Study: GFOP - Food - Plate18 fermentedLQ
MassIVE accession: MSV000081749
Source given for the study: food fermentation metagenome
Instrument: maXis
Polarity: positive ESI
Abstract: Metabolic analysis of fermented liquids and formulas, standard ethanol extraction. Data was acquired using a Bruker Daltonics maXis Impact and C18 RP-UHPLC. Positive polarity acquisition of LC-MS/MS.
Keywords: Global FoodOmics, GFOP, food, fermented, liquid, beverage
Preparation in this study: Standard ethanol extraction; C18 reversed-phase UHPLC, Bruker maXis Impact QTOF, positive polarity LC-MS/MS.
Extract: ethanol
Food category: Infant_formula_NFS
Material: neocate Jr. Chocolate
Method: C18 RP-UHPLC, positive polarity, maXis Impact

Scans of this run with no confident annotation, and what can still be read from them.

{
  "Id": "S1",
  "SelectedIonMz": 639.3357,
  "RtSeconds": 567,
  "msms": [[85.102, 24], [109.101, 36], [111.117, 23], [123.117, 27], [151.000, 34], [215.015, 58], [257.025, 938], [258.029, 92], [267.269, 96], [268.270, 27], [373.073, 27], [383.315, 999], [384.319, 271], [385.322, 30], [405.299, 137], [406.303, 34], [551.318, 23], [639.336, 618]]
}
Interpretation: [M+Na]+ of C31H52O12; a weak lead is CCCCCCCCCCCCCCCCCC(=O)OCC(COC(=O)C(OC(C)=O)C(OC(C)=O)C(=O)O)OC(C)=O or something close to it. Class: Carboxylic acids and derivatives. Confidence 0.63.
Chance of each structure for C31H52O12 [M+Na]+: CCCCCCCCCCCCCCCCCC(=O)OCC(COC(=O)C(OC(C)=O)C(OC(C)=O)C(=O)O)OC(C)=O 0.63 | CCCCCCCCCCCCCCCCCC(=O)OCC(COC(C)=O)OC(=O)C(OC(C)=O)C(OC(C)=O)C(=O)O (in silico) 0.03 | none of these 0.34
Assigned peaks: 215.015 C6H8NaO7+ | 257.025 C8H10NaO8+ | 267.269 C18H35O+ | 639.336 C31H52NaO12+ (precursor)

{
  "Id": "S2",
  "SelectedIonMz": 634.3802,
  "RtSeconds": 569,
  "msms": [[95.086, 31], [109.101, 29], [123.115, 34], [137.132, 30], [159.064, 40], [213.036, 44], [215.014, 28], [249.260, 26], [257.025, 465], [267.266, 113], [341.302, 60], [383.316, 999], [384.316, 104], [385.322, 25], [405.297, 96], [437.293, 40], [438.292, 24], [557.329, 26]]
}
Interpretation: Likely formula C31H52O12 ([M+NH4]+, ion C31H56NO12+). Confidence 0.82.
Chance of each structure for C31H52O12 [M+NH4]+: CCCCCCCCCCCCCCCCCC(=O)OCC(COC(=O)C(OC(C)=O)C(OC(C)=O)C(=O)O)OC(C)=O 0.45 | CCCCCCCCCCCCCCCCCC(=O)OCC(COC(C)=O)OC(=O)C(OC(C)=O)C(OC(C)=O)C(=O)O (in silico) 0.03 | none of these 0.52
Assigned peaks: 159.064 C7H11O4+ | 267.266 C18H35O+ | 341.302 C21H41O3+ | 383.316 C23H43O4+ | 405.297 C25H41O4+

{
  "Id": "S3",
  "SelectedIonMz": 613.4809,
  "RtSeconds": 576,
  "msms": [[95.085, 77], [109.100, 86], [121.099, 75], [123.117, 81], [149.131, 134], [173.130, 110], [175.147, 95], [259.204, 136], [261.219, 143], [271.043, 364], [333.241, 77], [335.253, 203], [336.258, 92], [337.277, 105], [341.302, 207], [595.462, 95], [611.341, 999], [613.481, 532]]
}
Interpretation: Tentative composition C39H65O5+. Much of the strong signal is not assigned to this ion.
